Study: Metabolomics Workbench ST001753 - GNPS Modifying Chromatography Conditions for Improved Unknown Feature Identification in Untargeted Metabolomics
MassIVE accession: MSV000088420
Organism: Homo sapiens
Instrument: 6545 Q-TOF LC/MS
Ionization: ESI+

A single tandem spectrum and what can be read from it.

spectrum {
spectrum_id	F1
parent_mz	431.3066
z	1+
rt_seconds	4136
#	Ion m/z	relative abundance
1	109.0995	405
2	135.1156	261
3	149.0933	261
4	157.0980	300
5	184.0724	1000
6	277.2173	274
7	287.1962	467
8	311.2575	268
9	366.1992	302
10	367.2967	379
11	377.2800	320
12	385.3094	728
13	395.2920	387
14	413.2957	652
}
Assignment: Precursor loses H2O to 413.2957.
